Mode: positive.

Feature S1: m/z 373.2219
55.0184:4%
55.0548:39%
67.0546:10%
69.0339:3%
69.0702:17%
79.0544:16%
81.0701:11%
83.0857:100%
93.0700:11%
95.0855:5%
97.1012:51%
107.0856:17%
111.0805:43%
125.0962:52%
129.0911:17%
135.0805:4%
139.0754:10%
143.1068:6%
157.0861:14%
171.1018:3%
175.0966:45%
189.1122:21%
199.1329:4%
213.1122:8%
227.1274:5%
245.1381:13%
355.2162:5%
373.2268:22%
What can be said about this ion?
Ion formula probably C19H33O7+. Confidence 0.88. Eluted at 5.3 min.
Peak formulas, by exact mass: 373.2268 C19H33O7+ precursor; 245.1381 C12H21O5+; 227.1274 C12H19O4+; 213.1122 C11H17O4+; 199.1329 C11H19O3+; 189.1122 C9H17O4+; 175.0966 C8H15O4+; 157.0861 C8H13O3+; 143.1068 C8H15O2+; 139.0754 C8H11O2+; 135.0805 C9H11O+; 129.0911 C7H13O2+; 111.0805 C7H11O+; 107.0856 C8H11+; 97.1012 C7H13+; 95.0855 C7H11+; 93.0700 C7H9+; 83.0857 C6H11+; 81.0701 C6H9+; 79.0544 C6H7+; 69.0702 C5H9+; 67.0546 C5H7+; 55.0548 C4H7+

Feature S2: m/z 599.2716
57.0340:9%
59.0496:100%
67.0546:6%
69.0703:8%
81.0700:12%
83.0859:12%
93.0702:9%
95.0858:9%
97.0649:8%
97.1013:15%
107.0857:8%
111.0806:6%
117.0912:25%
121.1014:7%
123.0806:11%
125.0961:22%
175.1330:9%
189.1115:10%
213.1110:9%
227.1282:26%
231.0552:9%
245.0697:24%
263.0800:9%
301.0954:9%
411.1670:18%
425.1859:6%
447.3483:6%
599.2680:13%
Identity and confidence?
Low-mass fragments fit 123.0806 C8H11O+, 117.0912 C6H13O2+, 111.0806 C7H11O+, 107.0857 C8H11+, 97.1013 C7H13+, 97.0649 C6H9O+, 95.0858 C7H11+, 93.0702 C7H9+, 83.0859 C6H11+, 81.0700 C6H9+, 69.0703 C5H9+, 67.0546 C5H7+, 59.0496 C3H7O+, 57.0340 C3H5O+. Formula: undetermined. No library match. Eluted at 5.3 min.

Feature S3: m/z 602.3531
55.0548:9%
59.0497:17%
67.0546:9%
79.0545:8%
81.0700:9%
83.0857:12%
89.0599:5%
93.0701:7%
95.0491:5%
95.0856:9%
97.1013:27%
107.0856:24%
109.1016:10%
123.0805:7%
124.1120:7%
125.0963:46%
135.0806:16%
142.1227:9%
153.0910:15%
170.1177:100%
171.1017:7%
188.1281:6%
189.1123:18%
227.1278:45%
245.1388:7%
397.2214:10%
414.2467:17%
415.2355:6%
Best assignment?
Ion formula probably C30H52NO11+. Confidence 0.67. Eluted at 5.2 min.
Peak formulas, by exact mass: 397.2214 C21H33O7+; 245.1388 C12H21O5+; 227.1278 C12H19O4+; 189.1123 C9H17O4+; 188.1281 C9H18NO3+; 171.1017 C9H15O3+; 170.1177 C9H16NO2+; 153.0910 C9H13O2+; 142.1227 C8H16NO+; 135.0806 C9H11O+; 124.1120 C8H14N+; 123.0805 C8H11O+; 109.1016 C8H13+; 107.0856 C8H11+; 97.1013 C7H13+; 95.0856 C7H11+; 95.0491 C6H7O+; 93.0701 C7H9+; 89.0599 C4H9O2+; 83.0857 C6H11+; 81.0700 C6H9+; 79.0545 C6H7+; 67.0546 C5H7+; 59.0497 C3H7O+; 55.0548 C4H7+

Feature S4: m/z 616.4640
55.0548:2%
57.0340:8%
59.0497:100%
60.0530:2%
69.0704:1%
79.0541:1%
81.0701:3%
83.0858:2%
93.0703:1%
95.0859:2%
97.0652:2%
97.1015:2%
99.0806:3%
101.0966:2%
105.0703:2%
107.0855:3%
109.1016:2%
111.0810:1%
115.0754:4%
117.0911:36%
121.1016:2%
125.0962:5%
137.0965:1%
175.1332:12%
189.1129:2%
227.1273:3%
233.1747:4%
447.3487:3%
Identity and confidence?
[M+NH4]+ of C30H62O11, probably PPG (10), CC(O)COC(C)COC(C)COC(C)COC(C)COC(C)COC(C)COC(C)COC(C)COC(C)CO. Confidence 0.80. Eluted at 5.2 min.
Candidates for C30H62O11 [M+NH4]+, with the chance of each: 0.80 PPG (10), CC(O)COC(C)COC(C)COC(C)COC(C)COC(C)COC(C)COC(C)COC(C)COC(C)CO; 0.06 CC(O)COC(C)COC(C)COC(C)COC(C)COCC(C)OCC(C)OCC(C)OCC(C)OCC(C)O; 0.14 other
Peak formulas, by exact mass: 175.1332 C9H19O3+; 117.0911 C6H13O2+; 115.0754 C6H11O2+; 59.0497 C3H7O+; 57.0340 C3H5O+

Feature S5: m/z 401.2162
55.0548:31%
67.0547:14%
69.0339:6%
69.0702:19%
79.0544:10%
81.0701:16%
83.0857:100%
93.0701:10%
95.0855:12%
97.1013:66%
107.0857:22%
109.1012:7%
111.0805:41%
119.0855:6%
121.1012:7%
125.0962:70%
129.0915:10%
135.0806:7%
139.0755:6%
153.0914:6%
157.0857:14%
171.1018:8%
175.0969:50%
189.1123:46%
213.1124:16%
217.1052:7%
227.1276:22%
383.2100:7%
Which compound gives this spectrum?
Ion formula probably C20H33O8+. Confidence 0.70. Eluted at 5.3 min.
Peak formulas, by exact mass: 227.1276 C12H19O4+; 213.1124 C11H17O4+; 189.1123 C9H17O4+; 175.0969 C8H15O4+; 171.1018 C9H15O3+; 157.0857 C8H13O3+; 153.0914 C9H13O2+; 139.0755 C8H11O2+; 135.0806 C9H11O+; 129.0915 C7H13O2+; 119.0855 C9H11+; 111.0805 C7H11O+; 109.1012 C8H13+; 107.0857 C8H11+; 97.1013 C7H13+; 95.0855 C7H11+; 93.0701 C7H9+; 83.0857 C6H11+; 81.0701 C6H9+; 79.0544 C6H7+; 69.0702 C5H9+; 69.0339 C4H5O+; 67.0547 C5H7+; 55.0548 C4H7+

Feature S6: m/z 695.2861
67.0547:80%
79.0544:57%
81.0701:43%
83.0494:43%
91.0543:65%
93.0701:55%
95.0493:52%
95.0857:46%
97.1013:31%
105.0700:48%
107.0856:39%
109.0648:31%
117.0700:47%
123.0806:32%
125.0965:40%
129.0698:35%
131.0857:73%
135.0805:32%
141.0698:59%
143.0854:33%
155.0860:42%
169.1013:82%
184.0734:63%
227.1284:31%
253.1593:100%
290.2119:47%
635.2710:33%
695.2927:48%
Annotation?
Tentative formulas, best first: C29H47N2O17+ (100% of fragment height); C41H43O10+ (95% of fragment height). Under C29H47N2O17+: fragments: 290.2119 C18H28NO2+, 253.1593 C18H21O+, 227.1284 C12H19O4+, 169.1013 C13H13+, 155.0860 C12H11+, 143.0854 C11H11+, 141.0698 C11H9+, 135.0805 C9H11O+, 131.0857 C10H11+, 129.0698 C10H9+, 123.0806 C8H11O+, 117.0700 C9H9+, 109.0648 C7H9O+, 107.0856 C8H11+, 105.0700 C8H9+, 97.1013 C7H13+, 95.0857 C7H11+, 95.0493 C6H7O+, 93.0701 C7H9+, 91.0543 C7H7+, 83.0494 C5H7O+, 81.0701 C6H9+, 79.0544 C6H7+, 67.0547 C5H7+. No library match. Eluted at 5.2 min.

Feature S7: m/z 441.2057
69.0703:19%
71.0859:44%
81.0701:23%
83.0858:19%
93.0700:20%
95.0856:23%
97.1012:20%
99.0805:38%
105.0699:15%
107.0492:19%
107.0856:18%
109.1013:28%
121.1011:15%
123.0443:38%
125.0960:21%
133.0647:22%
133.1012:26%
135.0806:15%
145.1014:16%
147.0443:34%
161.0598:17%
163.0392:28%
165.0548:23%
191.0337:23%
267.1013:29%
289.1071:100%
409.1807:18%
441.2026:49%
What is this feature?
Mass differences fit CH4O to 409.1807. Low-mass fragments fit 145.1014 C11H13+, 135.0806 C9H11O+, 123.0443 C7H7O2+, 109.1013 C8H13+, 107.0856 C8H11+, 107.0492 C7H7O+, 105.0699 C8H9+, 99.0805 C6H11O+, 97.1012 C7H13+, 95.0856 C7H11+, 93.0700 C7H9+, 83.0858 C6H11+, 81.0701 C6H9+, 71.0859 C5H11+, 69.0703 C5H9+. Tentative formulas, best first: C21H33N2O6S+ (100% of fragment height). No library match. Eluted at 5.3 min.

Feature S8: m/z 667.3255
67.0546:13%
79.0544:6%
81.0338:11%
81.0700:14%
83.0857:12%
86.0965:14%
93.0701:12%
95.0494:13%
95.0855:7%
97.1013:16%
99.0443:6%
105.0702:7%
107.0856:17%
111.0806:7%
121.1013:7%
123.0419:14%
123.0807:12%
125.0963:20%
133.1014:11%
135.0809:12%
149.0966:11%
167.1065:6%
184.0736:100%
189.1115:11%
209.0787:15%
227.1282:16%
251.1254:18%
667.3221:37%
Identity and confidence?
Low-mass fragments fit 149.0966 C10H13O+, 135.0809 C9H11O+, 123.0807 C8H11O+, 111.0806 C7H11O+, 107.0856 C8H11+, 105.0702 C8H9+, 99.0443 C5H7O2+, 97.1013 C7H13+, 95.0855 C7H11+, 95.0494 C6H7O+, 93.0701 C7H9+, 86.0965 C5H12N+, 83.0857 C6H11+, 81.0700 C6H9+, 81.0338 C5H5O+, 79.0544 C6H7+, 67.0546 C5H7+. Formula: undetermined. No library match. Eluted at 5.3 min.

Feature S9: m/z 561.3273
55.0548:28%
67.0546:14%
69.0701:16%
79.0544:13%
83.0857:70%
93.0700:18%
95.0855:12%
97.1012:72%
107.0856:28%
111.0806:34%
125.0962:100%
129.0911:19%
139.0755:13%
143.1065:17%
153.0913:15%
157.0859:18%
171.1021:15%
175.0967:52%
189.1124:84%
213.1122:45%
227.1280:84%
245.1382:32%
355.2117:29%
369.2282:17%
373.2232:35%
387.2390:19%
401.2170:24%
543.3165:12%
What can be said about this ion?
Ion formula probably C28H49O11+. Eluted at 5.3 min.
Peak formulas, by exact mass: 543.3165 C28H47O10+; 401.2170 C20H33O8+; 387.2390 C20H35O7+; 373.2232 C19H33O7+; 369.2282 C20H33O6+; 355.2117 C19H31O6+; 245.1382 C12H21O5+; 227.1280 C12H19O4+; 213.1122 C11H17O4+; 189.1124 C9H17O4+; 175.0967 C8H15O4+; 171.1021 C9H15O3+; 157.0859 C8H13O3+; 153.0913 C9H13O2+; 143.1065 C8H15O2+; 139.0755 C8H11O2+; 129.0911 C7H13O2+; 111.0806 C7H11O+; 107.0856 C8H11+; 97.1012 C7H13+; 95.0855 C7H11+; 93.0700 C7H9+; 83.0857 C6H11+; 79.0544 C6H7+; 69.0701 C5H9+; 67.0546 C5H7+; 55.0548 C4H7+

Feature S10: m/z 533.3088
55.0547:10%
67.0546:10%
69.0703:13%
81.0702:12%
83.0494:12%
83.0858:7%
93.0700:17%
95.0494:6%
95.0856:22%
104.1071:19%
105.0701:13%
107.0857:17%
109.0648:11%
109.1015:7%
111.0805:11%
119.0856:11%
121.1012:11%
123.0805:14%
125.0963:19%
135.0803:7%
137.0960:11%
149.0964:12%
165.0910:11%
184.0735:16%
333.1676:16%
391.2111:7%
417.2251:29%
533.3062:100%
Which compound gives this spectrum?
Low-mass fragments fit 149.0964 C10H13O+, 137.0960 C9H13O+, 135.0803 C9H11O+, 123.0805 C8H11O+, 119.0856 C9H11+, 111.0805 C7H11O+, 109.1015 C8H13+, 109.0648 C7H9O+, 107.0857 C8H11+, 105.0701 C8H9+, 104.1071 C5H14NO+, 95.0856 C7H11+, 95.0494 C6H7O+, 93.0700 C7H9+, 83.0858 C6H11+, 83.0494 C5H7O+, 81.0702 C6H9+, 69.0703 C5H9+, 67.0546 C5H7+, 55.0547 C4H7+. Formula: undetermined. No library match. Eluted at 5.2 min.

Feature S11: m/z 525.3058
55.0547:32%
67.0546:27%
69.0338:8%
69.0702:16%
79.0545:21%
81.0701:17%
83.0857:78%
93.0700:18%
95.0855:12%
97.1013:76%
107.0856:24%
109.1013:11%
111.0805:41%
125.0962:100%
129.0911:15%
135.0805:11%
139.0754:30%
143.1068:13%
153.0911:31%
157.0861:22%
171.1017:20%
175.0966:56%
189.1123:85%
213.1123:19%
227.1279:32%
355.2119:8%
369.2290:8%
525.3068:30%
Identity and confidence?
Tentative formulas, best first: C28H45O9+ (100% of fragment height). Under C28H45O9+: peaks explained: 369.2290 C20H33O6+, 355.2119 C19H31O6+, 227.1279 C12H19O4+, 213.1123 C11H17O4+, 189.1123 C9H17O4+, 175.0966 C8H15O4+, 171.1017 C9H15O3+, 157.0861 C8H13O3+, 153.0911 C9H13O2+, 143.1068 C8H15O2+, 139.0754 C8H11O2+, 135.0805 C9H11O+, 129.0911 C7H13O2+, 111.0805 C7H11O+, 109.1013 C8H13+, 107.0856 C8H11+, 97.1013 C7H13+, 95.0855 C7H11+, 93.0700 C7H9+, 83.0857 C6H11+, 81.0701 C6H9+, 79.0545 C6H7+, 69.0702 C5H9+, 69.0338 C4H5O+, 67.0546 C5H7+, 55.0547 C4H7+. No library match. Eluted at 5.3 min.

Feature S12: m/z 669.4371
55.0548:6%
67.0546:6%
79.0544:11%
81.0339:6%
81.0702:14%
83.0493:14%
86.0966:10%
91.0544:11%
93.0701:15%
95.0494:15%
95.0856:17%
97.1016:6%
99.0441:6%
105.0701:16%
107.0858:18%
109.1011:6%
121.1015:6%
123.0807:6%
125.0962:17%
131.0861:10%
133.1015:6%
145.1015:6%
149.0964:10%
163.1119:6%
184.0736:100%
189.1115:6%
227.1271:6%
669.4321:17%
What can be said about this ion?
Low-mass fragments fit 163.1119 C11H15O+, 149.0964 C10H13O+, 145.1015 C11H13+, 131.0861 C10H11+, 123.0807 C8H11O+, 109.1011 C8H13+, 107.0858 C8H11+, 105.0701 C8H9+, 99.0441 C5H7O2+, 97.1016 C7H13+, 95.0856 C7H11+, 95.0494 C6H7O+, 93.0701 C7H9+, 91.0544 C7H7+, 86.0966 C5H12N+, 83.0493 C5H7O+, 81.0702 C6H9+, 81.0339 C5H5O+, 79.0544 C6H7+, 67.0546 C5H7+, 55.0548 C4H7+. Formula: undetermined. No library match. Eluted at 5.3 min.

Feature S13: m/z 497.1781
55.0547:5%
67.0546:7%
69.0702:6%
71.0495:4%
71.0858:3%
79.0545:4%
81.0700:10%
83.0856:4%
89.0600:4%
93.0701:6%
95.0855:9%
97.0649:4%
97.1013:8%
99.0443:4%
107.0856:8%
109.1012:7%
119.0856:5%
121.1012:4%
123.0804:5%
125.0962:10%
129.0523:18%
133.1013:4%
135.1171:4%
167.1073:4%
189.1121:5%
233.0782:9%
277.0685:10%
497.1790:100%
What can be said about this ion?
Likely formula C25H30O9 ([M+Na]+, ion C25H30NaO9+). This scan alone may not settle the call. Confidence 0.70. Eluted at 5.3 min.
Peak formulas, by exact mass: 497.1790 C25H30NaO9+ precursor; 277.0685 C12H14NaO6+; 233.0782 C11H14NaO4+; 189.1121 C9H17O4+; 167.1073 C10H15O2+; 135.1171 C10H15+; 129.0523 C4H10NaO3+; 123.0804 C8H11O+; 119.0856 C9H11+; 109.1012 C8H13+; 107.0856 C8H11+; 99.0443 C5H7O2+; 97.1013 C7H13+; 97.0649 C6H9O+; 95.0855 C7H11+; 93.0701 C7H9+; 89.0600 C4H9O2+; 83.0856 C6H11+; 81.0700 C6H9+; 79.0545 C6H7+; 71.0858 C5H11+; 71.0495 C4H7O+; 69.0702 C5H9+; 67.0546 C5H7+; 55.0547 C4H7+

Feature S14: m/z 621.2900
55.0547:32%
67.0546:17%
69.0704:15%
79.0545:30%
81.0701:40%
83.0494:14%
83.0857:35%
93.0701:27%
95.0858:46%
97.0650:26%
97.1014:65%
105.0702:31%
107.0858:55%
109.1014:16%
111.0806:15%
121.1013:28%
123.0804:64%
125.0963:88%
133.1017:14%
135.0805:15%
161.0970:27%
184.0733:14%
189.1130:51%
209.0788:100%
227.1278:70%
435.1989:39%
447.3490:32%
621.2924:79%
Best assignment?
Low-mass fragments fit 135.0805 C9H11O+, 123.0804 C8H11O+, 111.0806 C7H11O+, 109.1014 C8H13+, 107.0858 C8H11+, 105.0702 C8H9+, 97.1014 C7H13+, 97.0650 C6H9O+, 95.0858 C7H11+, 93.0701 C7H9+, 83.0857 C6H11+, 83.0494 C5H7O+, 81.0701 C6H9+, 79.0545 C6H7+, 69.0704 C5H9+, 67.0546 C5H7+, 55.0547 C4H7+. Formula: undetermined. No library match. Eluted at 5.3 min.

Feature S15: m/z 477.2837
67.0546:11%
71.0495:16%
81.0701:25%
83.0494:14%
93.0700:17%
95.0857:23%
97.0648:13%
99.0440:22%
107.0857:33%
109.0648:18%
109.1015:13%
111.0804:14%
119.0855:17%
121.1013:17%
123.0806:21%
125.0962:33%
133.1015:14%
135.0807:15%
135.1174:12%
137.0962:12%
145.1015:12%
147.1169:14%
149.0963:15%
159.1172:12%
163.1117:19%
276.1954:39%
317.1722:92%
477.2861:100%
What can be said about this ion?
Low-mass fragments fit 163.1117 C11H15O+, 159.1172 C12H15+, 149.0963 C10H13O+, 147.1169 C11H15+, 145.1015 C11H13+, 137.0962 C9H13O+, 135.1174 C10H15+, 135.0807 C9H11O+, 123.0806 C8H11O+, 119.0855 C9H11+, 111.0804 C7H11O+, 109.1015 C8H13+, 109.0648 C7H9O+, 107.0857 C8H11+, 99.0440 C5H7O2+, 97.0648 C6H9O+, 95.0857 C7H11+, 93.0700 C7H9+, 83.0494 C5H7O+, 81.0701 C6H9+, 71.0495 C4H7O+, 67.0546 C5H7+. Formula: undetermined. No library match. Eluted at 5.3 min.

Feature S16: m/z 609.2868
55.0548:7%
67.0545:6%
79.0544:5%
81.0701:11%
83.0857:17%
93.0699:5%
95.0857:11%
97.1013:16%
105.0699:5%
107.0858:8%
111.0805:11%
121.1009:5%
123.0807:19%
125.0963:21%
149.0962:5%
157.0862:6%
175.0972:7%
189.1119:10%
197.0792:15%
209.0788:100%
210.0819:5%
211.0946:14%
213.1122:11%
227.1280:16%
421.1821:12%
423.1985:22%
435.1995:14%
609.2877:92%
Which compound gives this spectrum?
Low-mass fragments fit 157.0862 C8H13O3+, 149.0962 C10H13O+, 123.0807 C8H11O+, 111.0805 C7H11O+, 107.0858 C8H11+, 97.1013 C7H13+, 95.0857 C7H11+, 83.0857 C6H11+, 81.0701 C6H9+, 79.0544 C6H7+, 67.0545 C5H7+, 55.0548 C4H7+. Tentative formulas, best first: C29H46NaO12+ (100% of fragment height). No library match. Eluted at 5.2 min.

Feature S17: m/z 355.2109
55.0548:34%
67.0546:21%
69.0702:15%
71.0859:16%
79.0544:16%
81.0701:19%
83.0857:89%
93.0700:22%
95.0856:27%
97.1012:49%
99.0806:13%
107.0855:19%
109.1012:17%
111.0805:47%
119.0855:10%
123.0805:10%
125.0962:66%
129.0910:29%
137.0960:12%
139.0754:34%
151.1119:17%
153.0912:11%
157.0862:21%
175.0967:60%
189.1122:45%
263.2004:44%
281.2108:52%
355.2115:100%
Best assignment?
Ion formula probably C19H31O6+. Confidence 0.88. Eluted at 5.3 min.
Peak formulas, by exact mass: 355.2115 C19H31O6+ precursor; 281.2108 C17H29O3+; 263.2004 C17H27O2+; 189.1122 C9H17O4+; 175.0967 C8H15O4+; 157.0862 C8H13O3+; 153.0912 C9H13O2+; 151.1119 C10H15O+; 139.0754 C8H11O2+; 137.0960 C9H13O+; 129.0910 C7H13O2+; 123.0805 C8H11O+; 119.0855 C9H11+; 111.0805 C7H11O+; 109.1012 C8H13+; 107.0855 C8H11+; 99.0806 C6H11O+; 97.1012 C7H13+; 95.0856 C7H11+; 93.0700 C7H9+; 83.0857 C6H11+; 81.0701 C6H9+; 79.0544 C6H7+; 71.0859 C5H11+; 69.0702 C5H9+; 67.0546 C5H7+; 55.0548 C4H7+

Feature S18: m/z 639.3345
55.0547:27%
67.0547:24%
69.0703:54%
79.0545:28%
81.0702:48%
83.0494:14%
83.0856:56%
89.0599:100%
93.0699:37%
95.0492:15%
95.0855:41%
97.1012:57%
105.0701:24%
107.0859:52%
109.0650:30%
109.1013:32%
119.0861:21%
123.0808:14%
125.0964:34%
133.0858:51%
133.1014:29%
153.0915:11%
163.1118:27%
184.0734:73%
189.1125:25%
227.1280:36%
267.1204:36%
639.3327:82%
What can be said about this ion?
Low-mass fragments fit 163.1118 C11H15O+, 153.0915 C9H13O2+, 123.0808 C8H11O+, 119.0861 C9H11+, 109.1013 C8H13+, 109.0650 C7H9O+, 107.0859 C8H11+, 105.0701 C8H9+, 97.1012 C7H13+, 95.0855 C7H11+, 95.0492 C6H7O+, 93.0699 C7H9+, 89.0599 C4H9O2+, 83.0856 C6H11+, 83.0494 C5H7O+, 81.0702 C6H9+, 79.0545 C6H7+, 69.0703 C5H9+, 67.0547 C5H7+, 55.0547 C4H7+. Tentative formulas, best first: C31H52NaO12+ (100% of fragment height). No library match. Eluted at 5.3 min.

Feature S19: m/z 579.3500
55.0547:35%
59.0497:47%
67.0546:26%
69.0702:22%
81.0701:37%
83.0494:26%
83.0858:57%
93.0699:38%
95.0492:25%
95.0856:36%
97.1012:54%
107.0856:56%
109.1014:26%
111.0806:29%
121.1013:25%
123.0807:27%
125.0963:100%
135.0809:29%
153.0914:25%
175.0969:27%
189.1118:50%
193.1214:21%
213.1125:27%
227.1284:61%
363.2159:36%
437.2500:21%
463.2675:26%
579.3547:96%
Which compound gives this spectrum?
Low-mass fragments fit 153.0914 C9H13O2+, 135.0809 C9H11O+, 123.0807 C8H11O+, 111.0806 C7H11O+, 109.1014 C8H13+, 107.0856 C8H11+, 97.1012 C7H13+, 95.0856 C7H11+, 95.0492 C6H7O+, 93.0699 C7H9+, 83.0858 C6H11+, 83.0494 C5H7O+, 81.0701 C6H9+, 69.0702 C5H9+, 67.0546 C5H7+, 59.0497 C3H7O+, 55.0547 C4H7+. Tentative formulas, best first: C30H52NaO9+ (100% of fragment height); C32H51O9+ (100% of fragment height). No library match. Eluted at 5.3 min.

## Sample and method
Source: Homo sapiens
Acquired on: Q Exactive
Swab type: S3
Method: C18 RP-UHPLC Q Exactive positive
Material: feces
Extract: 90% methanol
Dataset: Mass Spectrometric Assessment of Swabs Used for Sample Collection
